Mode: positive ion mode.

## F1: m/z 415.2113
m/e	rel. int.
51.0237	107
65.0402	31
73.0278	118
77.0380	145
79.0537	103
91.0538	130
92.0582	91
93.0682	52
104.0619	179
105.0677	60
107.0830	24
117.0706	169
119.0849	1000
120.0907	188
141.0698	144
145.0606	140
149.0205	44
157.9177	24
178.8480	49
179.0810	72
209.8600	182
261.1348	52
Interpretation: Tentative composition C24H31O6+. Observed at 8.0 min.
Structure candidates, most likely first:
- Schizandrin, COc1cc2c(c(OC)c1OC)-c1c(cc(OC)c(OC)c1OC)CC(C)(O)C(C)C2 as [M+H-H2O]+ 0.30
- Dimethyldibenzylidene sorbitol, Cc1ccc(C2OC3COC(c4ccc(C)c(C)c4)OC3C(C(O)CO)O2)cc1C as [M+H]+ 0.04
- other 0.66
Assigned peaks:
- 51.0237 C4H3+
- 73.0278 C3H5O2+
- 77.0380 C6H5+
- 79.0537 C6H7+
- 91.0538 C7H7+
- 104.0619 C8H8+•
- 117.0706 C9H9+
- 119.0849 C9H11+
- 141.0698 C11H9+

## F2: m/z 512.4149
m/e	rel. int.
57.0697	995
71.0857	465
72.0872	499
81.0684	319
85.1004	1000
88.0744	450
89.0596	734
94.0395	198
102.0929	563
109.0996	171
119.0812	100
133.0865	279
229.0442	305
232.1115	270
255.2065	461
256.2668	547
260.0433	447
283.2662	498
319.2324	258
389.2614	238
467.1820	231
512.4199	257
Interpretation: Tentative composition C26H58NO8+. Observed at 7.9 min.

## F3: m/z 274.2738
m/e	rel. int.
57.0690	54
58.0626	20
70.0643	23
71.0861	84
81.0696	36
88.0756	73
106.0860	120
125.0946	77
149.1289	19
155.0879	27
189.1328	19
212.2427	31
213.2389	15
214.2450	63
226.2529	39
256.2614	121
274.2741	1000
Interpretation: Ion formula C16H36NO2+; adduct and structure open. Observed at 7.9 min.
Assigned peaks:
- 57.0690 C4H9+
- 70.0643 C4H8N+
- 71.0861 C5H11+
- 81.0696 C6H9+
- 88.0756 C4H10NO+
- 106.0860 C4H12NO2+
- 226.2529 C15H32N+ loss of CH4O2
- 274.2741 C16H36NO2+ precursor

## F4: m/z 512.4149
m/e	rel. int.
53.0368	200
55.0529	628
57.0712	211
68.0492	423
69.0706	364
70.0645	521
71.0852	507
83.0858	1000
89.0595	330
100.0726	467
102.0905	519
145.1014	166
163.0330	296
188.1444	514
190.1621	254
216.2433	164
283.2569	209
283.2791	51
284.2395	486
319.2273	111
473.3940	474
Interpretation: Low-mass fragments fit 145.1014 C11H13+, 89.0595 C4H9O2+, 83.0858 C6H11+, 71.0852 C5H11+, 70.0645 C4H8N+, 69.0706 C5H9+, 68.0492 C4H6N+. Observed at 7.9 min.

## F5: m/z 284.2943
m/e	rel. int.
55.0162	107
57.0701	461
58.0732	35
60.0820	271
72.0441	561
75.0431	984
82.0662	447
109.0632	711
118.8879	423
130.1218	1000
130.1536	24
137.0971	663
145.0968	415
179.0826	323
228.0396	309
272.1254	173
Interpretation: Tentative composition C18H38NO+. Some main peaks are unassigned, so the spectrum may be mixed. Observed at 7.8 min.

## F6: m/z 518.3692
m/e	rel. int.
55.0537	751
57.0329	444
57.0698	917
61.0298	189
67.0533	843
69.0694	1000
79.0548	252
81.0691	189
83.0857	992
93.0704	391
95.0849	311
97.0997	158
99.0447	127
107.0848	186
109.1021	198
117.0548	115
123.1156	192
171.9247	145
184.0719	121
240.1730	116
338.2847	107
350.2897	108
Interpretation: C27H52NO8+; most likely C27H48O8 as [M+NH4]+. No structure assigned. This scan alone may not settle the call. Observed at 8.0 min.
Structure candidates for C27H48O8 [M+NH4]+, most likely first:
- 2,3-diacetyloxypropyl 12-acetyloxyoctadecanoate, CCCCCCC(CCCCCCCCCCC(=O)OCC(COC(C)=O)OC(C)=O)OC(C)=O 0.20
- 1,3-diacetyloxypropan-2-yl 10-acetyloxyoctadecanoate, CCCCCCCCC(CCCCCCCCC(=O)OC(COC(C)=O)COC(C)=O)OC(C)=O 0.07
- CCCCCCCC(CCCCCCCCCC(=O)OCC(COC(C)=O)OC(C)=O)OC(C)=O 0.06
- 2,3-diacetyloxypropyl 10-acetyloxyoctadecanoate, CCCCCCCCC(CCCCCCCCC(=O)OCC(COC(C)=O)OC(C)=O)OC(C)=O 0.06
- 2,3-diacetyloxypropyl 9-acetyloxyoctadecanoate, CCCCCCCCCC(CCCCCCCC(=O)OCC(COC(C)=O)OC(C)=O)OC(C)=O 0.04
- other 0.57
Assigned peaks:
- 55.0537 C4H7+
- 57.0329 C3H5O+
- 57.0698 C4H9+
- 67.0533 C5H7+
- 69.0694 C5H9+
- 79.0548 C6H7+
- 81.0691 C6H9+
- 83.0857 C6H11+
- 93.0704 C7H9+
- 95.0849 C7H11+
- 99.0447 C5H7O2+
- 107.0848 C8H11+
- 117.0548 C5H9O3+
- 184.0719 C9H12O4+•
- 338.2847 C24H36N+
- 350.2897 C18H40NO5+

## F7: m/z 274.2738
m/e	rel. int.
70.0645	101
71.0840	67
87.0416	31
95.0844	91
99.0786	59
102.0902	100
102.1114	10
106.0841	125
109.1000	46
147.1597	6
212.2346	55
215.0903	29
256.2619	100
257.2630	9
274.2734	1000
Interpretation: Ion formula C16H36NO2+; adduct and structure open. Observed at 8.0 min.

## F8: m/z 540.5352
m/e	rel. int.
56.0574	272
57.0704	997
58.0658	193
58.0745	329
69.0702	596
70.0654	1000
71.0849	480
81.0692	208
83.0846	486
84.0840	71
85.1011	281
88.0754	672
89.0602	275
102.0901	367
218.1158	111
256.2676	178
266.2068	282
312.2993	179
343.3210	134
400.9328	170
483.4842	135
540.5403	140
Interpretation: Tentative composition C34H70NO3+. This scan alone may not settle the call. Observed at 8.0 min.
Assigned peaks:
- 57.0704 C4H9+
- 58.0658 C3H8N+
- 69.0702 C5H9+
- 70.0654 C4H8N+
- 71.0849 C5H11+
- 81.0692 C6H9+
- 83.0846 C6H11+
- 85.1011 C6H13+
- 88.0754 C4H10NO+
- 343.3210 C21H43O3+
- 540.5403 C34H70NO3+ precursor

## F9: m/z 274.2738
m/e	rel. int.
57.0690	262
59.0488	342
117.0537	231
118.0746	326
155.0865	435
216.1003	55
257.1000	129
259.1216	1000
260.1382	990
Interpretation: Tentative composition C16H36NO2+. Some main peaks are unassigned, so the spectrum may be mixed. Observed at 7.9 min.

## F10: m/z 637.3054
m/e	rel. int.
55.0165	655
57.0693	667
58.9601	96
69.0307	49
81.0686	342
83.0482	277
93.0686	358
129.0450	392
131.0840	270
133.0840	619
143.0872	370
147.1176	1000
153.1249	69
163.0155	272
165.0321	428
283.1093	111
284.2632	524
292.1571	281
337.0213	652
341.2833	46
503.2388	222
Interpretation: Low-mass fragments fit 147.1176 C11H15+, 129.0450 C8H5N2+, 57.0693 C4H9+. Observed at 7.9 min.

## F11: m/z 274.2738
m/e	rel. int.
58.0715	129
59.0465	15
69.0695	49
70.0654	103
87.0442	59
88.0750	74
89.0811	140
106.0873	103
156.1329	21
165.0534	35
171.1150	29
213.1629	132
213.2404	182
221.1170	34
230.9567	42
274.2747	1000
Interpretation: Ion formula C16H36NO2+; adduct and structure open. This scan alone may not settle the call. Observed at 7.9 min.

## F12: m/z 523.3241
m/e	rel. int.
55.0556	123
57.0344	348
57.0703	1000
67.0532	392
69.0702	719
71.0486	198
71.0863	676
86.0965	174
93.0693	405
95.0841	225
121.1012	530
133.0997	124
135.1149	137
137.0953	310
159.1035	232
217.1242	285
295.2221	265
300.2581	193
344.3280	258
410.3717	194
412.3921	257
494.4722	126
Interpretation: Low-mass fragments fit 121.1012 C9H13+, 93.0693 C7H9+, 86.0965 C5H12N+, 71.0863 C5H11+, 69.0702 C5H9+, 57.0703 C4H9+, 57.0344 C3H5O+. Observed at 7.9 min.

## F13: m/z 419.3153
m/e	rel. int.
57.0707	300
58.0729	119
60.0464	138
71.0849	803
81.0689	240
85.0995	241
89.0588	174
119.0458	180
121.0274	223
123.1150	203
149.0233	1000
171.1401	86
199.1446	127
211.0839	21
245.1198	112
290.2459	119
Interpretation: Low-mass fragments fit 89.0588 C4H9O2+, 81.0689 C6H9+, 71.0849 C5H11+, 57.0707 C4H9+. Observed at 8.1 min.

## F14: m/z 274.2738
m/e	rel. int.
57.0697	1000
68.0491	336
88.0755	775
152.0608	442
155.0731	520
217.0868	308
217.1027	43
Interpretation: Ion formula C16H36NO2+; adduct and structure open. Observed at 7.9 min.
Structure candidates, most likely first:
- Palmitic acid, CCCCCCCCCCCCCCCC(=O)O as [M+NH4]+ 0.30
- Lauryldiethanolamine, CCCCCCCCCCCCN(CCO)CCO as [M+H]+ 0.09
- other 0.61
Assigned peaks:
- 57.0697 C4H9+
- 68.0491 C4H6N+
- 88.0755 C4H10NO+

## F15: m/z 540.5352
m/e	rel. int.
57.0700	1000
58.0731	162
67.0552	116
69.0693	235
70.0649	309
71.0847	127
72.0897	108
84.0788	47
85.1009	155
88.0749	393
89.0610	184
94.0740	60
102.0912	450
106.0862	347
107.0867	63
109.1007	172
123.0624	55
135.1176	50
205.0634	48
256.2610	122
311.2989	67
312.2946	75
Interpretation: Tentative composition C34H70NO3+. Observed at 8.0 min.
Assigned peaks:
- 57.0700 C4H9+
- 67.0552 C5H7+
- 69.0693 C5H9+
- 70.0649 C4H8N+
- 71.0847 C5H11+
- 85.1009 C6H13+
- 88.0749 C4H10NO+
- 102.0912 C5H12NO+
- 106.0862 C4H12NO2+
- 109.1007 C8H13+
- 135.1176 C10H15+

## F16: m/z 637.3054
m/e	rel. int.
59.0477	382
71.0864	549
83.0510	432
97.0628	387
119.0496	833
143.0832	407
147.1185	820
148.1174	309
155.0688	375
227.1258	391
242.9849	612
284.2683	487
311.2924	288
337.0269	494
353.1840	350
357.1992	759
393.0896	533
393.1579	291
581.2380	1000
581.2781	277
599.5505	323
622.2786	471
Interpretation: No annotation. Observed at 7.9 min.

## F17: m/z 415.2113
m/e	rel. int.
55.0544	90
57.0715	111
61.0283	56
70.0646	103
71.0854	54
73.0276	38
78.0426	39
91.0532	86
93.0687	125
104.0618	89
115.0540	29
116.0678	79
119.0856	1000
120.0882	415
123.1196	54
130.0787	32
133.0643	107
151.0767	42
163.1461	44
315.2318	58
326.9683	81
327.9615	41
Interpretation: Low-mass fragments fit 119.0856 C9H11+, 71.0854 C5H11+, 70.0646 C4H8N+, 61.0283 C2H5O2+, 55.0544 C4H7+. Observed at 8.1 min.

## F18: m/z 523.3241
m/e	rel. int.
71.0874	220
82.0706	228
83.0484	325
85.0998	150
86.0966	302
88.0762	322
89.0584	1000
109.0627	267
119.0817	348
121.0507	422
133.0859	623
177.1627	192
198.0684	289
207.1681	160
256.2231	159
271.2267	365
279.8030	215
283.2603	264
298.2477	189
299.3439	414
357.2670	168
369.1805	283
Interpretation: Low-mass fragments fit 133.0859 C6H13O3+, 88.0762 C4H10NO+, 86.0966 C5H12N+. Observed at 8.0 min.

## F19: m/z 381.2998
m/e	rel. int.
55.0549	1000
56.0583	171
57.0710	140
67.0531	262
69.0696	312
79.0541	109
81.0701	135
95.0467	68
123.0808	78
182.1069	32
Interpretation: Tentative composition C23H41O4+. This scan alone may not settle the call. Observed at 8.0 min.
Assigned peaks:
- 55.0549 C4H7+
- 69.0696 C5H9+
- 79.0541 C6H7+
- 81.0701 C6H9+
- 123.0808 C8H11O+

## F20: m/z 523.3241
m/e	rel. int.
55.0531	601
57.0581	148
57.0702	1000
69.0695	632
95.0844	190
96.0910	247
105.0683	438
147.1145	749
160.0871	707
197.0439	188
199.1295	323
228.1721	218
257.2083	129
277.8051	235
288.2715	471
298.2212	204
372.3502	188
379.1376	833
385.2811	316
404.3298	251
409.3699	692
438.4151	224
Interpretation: Tentative composition C27H48NaO8+. This scan alone may not settle the call. Observed at 8.0 min.

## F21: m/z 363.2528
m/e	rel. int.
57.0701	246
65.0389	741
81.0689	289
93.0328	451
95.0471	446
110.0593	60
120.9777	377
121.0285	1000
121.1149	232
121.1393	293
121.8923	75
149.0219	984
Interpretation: C22H35O4+; most likely C22H34O4 as [M+H]+. No structure assigned. Class: Benzene and substituted derivatives. This scan alone may not settle the call. Observed at 8.0 min.
Structure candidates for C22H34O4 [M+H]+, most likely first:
- Diisoheptyl phthalate, CC(C)CCCCOC(=O)c1ccccc1C(=O)OCCCCC(C)C 0.24
- Diheptyl phthalate, CCCCCCCOC(=O)c1ccccc1C(=O)OCCCCCCC 0.10
- 2-tetradecoxycarbonylbenzoic acid, CCCCCCCCCCCCCCOC(=O)c1ccccc1C(=O)O 0.06
- other 0.60
Assigned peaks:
- 57.0701 C4H9+
- 65.0389 C5H5+
- 81.0689 C6H9+
- 93.0328 C6H5O+
- 121.0285 C7H5O2+

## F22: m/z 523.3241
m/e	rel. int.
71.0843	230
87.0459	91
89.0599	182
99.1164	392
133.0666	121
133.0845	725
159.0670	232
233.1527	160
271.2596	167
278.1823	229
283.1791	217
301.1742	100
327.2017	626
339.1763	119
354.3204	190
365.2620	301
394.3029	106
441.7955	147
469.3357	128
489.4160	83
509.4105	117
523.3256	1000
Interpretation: Ion formula C27H48NaO8+; adduct and structure open. This scan alone may not settle the call. Observed at 8.0 min.

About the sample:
Source: Tunicata
MS platform: 6545 Q-TOF LC/MS
Preparation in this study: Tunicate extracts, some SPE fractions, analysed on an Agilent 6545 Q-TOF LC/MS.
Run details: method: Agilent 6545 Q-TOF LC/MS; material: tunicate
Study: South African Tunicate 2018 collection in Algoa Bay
